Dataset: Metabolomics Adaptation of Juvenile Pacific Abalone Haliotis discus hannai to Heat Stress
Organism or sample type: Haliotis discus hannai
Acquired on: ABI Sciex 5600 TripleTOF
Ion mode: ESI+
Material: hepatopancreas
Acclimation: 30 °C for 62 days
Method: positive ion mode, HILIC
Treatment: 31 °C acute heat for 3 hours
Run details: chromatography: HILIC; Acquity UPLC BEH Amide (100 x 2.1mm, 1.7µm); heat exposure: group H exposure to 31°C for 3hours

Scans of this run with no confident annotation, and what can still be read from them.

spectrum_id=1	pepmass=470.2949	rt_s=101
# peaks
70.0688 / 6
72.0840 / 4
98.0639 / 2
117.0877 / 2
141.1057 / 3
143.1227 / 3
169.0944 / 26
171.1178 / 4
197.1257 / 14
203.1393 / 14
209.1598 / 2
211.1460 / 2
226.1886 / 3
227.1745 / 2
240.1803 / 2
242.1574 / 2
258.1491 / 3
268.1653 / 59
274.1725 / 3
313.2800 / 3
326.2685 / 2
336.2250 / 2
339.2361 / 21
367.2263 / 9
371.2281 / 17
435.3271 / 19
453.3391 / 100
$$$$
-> Ion formula probably C22H40N5O6+.

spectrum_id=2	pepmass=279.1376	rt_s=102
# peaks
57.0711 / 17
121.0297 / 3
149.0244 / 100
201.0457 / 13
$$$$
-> Small ions: 57.0711 C4H9+. Candidate ion formulas, none certain: C11H23N2O4S+, score 0.08.

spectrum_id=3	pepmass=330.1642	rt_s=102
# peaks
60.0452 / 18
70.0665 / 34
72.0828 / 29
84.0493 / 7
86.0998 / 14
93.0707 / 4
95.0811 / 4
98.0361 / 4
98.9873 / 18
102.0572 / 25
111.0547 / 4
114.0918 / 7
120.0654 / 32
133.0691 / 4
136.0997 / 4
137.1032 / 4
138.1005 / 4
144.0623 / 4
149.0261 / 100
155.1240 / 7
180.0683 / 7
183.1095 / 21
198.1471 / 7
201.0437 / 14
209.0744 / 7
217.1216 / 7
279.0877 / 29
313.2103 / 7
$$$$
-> Ion formula probably C14H24N3O6+. The call may need more than this one scan.

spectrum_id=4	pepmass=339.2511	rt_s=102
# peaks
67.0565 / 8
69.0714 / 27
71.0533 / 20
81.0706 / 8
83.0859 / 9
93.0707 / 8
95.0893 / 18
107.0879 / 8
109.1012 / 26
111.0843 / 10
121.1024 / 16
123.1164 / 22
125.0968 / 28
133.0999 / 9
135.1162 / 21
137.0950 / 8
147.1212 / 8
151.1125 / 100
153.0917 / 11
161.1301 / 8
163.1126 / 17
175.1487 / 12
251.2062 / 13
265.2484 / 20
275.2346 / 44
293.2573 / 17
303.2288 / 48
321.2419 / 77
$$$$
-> C20H35O4+; most likely C20H34O4 as [M+H]+. No structure assigned.

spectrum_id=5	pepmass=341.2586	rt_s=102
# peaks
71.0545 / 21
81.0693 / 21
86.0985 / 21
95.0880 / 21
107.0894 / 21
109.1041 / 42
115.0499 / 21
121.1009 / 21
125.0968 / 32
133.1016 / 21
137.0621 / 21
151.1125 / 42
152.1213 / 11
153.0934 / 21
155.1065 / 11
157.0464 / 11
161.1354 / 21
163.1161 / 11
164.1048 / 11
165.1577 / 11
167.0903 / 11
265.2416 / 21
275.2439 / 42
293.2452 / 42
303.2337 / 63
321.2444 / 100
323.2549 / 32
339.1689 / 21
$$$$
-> Ion formula probably C20H35O4+. What was isolated is the M+2 isotope of that ion.

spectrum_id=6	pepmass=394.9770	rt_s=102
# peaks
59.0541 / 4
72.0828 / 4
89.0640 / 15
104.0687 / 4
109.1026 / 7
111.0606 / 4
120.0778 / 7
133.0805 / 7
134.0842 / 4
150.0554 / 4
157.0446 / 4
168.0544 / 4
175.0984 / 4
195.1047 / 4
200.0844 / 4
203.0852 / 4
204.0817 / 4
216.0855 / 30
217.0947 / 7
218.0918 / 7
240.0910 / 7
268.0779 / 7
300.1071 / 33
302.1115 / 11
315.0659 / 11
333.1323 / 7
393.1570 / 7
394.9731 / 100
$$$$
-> Small ions: 109.1026 C8H13+, 72.0828 C4H10N+.

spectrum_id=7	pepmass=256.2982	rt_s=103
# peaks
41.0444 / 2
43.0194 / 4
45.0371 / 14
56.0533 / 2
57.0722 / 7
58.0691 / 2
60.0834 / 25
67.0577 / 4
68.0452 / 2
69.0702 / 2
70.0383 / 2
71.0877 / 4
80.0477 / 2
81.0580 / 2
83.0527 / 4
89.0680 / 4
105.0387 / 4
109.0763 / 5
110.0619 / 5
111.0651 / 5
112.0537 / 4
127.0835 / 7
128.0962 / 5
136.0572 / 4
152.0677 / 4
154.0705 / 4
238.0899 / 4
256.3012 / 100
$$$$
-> Ion formula probably C17H38N+. This scan alone may not settle the call.

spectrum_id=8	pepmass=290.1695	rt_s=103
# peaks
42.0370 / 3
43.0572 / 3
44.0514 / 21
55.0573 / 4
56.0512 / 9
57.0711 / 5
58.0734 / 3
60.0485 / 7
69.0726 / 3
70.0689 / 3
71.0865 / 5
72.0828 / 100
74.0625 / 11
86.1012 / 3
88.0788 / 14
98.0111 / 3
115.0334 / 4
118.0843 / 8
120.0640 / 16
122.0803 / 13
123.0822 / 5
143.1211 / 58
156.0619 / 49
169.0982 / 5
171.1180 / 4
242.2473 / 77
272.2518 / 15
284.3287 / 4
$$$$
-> Fragments: 72.0828 C4H10N+, 56.0512 C3H6N+, 44.0514 C2H6N+. C12H24N3O5+; most likely C12H23N3O5 as [M+H]+. No structure assigned.

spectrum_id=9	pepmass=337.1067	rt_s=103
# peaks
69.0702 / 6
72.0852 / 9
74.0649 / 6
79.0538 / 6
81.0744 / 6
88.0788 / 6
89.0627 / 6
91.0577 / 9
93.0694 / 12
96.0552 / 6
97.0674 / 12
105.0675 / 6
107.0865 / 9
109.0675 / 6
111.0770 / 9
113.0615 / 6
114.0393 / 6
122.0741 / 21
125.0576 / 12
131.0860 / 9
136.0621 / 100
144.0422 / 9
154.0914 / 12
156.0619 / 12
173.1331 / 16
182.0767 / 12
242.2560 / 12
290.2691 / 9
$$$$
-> Ion formula probably C13H17N6O3S+. This scan alone may not settle the call.
Chance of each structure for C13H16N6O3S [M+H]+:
Nc1ncnc2c1ncn2C1OC(C(=S)NC2CC2)C(O)C1O (24%)
something else (76%)

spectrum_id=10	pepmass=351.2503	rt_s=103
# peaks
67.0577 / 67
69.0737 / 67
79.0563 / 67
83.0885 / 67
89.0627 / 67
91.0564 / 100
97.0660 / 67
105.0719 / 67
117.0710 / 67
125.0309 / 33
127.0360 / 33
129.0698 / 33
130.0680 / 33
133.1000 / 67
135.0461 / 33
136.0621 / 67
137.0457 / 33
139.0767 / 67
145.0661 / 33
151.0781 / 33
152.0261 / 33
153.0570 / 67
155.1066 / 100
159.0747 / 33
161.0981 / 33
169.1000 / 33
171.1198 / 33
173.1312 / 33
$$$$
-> Ion formula probably C21H35O4+. Some main peaks are unassigned, so the spectrum may be mixed.

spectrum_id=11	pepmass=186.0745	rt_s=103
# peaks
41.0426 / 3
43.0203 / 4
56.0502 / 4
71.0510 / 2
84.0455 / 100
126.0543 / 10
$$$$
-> Neutral losses: C2H4O2 to 126.0543. Ion formula probably C8H12NO4+. This ion alone may not settle the call.

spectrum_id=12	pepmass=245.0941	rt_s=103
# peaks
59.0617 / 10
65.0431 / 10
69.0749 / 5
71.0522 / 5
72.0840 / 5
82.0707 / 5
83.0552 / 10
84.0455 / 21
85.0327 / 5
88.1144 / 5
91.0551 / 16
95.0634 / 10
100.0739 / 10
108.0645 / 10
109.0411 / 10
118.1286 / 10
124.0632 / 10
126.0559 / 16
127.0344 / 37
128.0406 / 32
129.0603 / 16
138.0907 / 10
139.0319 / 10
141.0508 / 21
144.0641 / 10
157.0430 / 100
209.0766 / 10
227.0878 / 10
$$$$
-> Neutral losses: H2O to 227.0878, 2 H2O to 209.0766. Small ions: 91.0551 C7H7+, 84.0455 C4H6NO+, 59.0617 C2H7N2+. Often a marker: 91.0551 (benzyl or tropylium), 84.0455 (glutamate or glutamine fragment); isomers are possible. Candidate ion formulas, none certain: C10H17N2O3S+, score 0.30.

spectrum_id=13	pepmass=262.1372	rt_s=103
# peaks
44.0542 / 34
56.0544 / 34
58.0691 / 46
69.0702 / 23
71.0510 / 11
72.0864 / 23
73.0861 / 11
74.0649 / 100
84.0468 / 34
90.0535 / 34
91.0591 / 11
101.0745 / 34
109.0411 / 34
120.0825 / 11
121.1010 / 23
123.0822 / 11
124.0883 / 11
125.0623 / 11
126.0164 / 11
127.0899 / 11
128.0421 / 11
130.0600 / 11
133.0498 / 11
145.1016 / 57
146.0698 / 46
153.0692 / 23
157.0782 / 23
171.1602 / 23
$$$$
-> Small ions: 120.0825 C8H10N+, 69.0702 C5H9+.

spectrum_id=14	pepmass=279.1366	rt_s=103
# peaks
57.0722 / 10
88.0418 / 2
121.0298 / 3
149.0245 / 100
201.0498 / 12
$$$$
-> Candidate ion formulas, none certain: C11H23N2O4S+, score 0.09.

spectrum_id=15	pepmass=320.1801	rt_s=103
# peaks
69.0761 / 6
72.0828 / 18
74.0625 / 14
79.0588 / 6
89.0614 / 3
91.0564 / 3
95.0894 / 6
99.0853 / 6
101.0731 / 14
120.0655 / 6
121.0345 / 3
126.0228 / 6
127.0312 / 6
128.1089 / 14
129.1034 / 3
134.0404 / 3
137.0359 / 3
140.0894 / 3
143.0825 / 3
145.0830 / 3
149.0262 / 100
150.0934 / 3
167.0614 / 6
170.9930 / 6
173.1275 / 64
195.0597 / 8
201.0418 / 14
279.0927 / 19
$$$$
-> C13H26N3O6+; most likely C13H25N3O6 as [M+H]+. No structure assigned. Class: Polypeptides. This scan alone may not settle the call.
Chance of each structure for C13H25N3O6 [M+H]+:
Ser-Ile-Thr, CCC(C)C(NC(=O)C(N)CO)C(=O)NC(C(=O)O)C(C)O (30%)
Ser-Leu-Thr, CC(C)CC(NC(=O)C(N)CO)C(=O)NC(C(=O)O)C(C)O (7%)
something else (63%)

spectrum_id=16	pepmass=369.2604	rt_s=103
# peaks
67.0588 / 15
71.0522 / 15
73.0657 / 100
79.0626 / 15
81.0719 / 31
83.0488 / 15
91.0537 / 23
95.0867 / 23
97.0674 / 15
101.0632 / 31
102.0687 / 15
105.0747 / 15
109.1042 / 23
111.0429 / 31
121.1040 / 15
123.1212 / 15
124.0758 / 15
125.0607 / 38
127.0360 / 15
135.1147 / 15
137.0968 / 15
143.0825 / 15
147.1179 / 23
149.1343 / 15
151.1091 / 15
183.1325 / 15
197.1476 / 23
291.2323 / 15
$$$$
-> Small ions: 149.1343 C11H17+, 95.0867 C7H11+, 81.0719 C6H9+.

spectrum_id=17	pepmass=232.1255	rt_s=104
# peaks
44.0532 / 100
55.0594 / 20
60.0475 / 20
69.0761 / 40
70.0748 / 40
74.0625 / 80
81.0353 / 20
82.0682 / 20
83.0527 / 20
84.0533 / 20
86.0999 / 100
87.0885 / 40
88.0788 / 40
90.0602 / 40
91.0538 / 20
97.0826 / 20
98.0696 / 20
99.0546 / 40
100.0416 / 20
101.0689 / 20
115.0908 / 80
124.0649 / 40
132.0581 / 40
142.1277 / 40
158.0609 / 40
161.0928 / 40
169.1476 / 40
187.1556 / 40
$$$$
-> Neutral losses: C6H10O5 to 70.0748.

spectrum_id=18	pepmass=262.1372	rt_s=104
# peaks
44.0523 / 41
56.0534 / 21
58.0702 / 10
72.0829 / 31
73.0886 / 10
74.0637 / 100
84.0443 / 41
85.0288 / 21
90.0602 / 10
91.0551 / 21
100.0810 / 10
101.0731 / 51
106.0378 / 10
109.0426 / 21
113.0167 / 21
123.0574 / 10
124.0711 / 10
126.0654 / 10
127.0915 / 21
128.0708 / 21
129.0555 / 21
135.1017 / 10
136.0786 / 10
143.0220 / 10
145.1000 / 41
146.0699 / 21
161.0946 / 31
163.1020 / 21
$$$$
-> Small ions: 101.0731 C4H9N2O+, 91.0551 C7H7+, 72.0829 C4H10N+. Often a marker: 91.0551 (benzyl or tropylium); isomers are possible.

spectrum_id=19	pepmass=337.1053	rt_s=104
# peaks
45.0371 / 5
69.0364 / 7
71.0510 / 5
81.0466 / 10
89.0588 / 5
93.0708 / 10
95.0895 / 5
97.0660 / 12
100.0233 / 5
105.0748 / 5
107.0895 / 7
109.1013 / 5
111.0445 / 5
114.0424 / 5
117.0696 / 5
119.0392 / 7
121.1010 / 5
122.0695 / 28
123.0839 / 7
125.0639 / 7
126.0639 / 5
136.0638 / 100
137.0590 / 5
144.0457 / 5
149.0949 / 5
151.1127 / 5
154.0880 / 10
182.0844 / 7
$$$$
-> Peaks explained: 136.0638 C5H6N5+, 97.0660 C6H9O+. C13H17N6O3S+; most likely C13H16N6O3S as [M+H]+. No structure assigned.
Chance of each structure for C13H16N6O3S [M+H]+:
Nc1ncnc2c1ncn2C1OC(C(=S)NC2CC2)C(O)C1O (38%)
something else (62%)
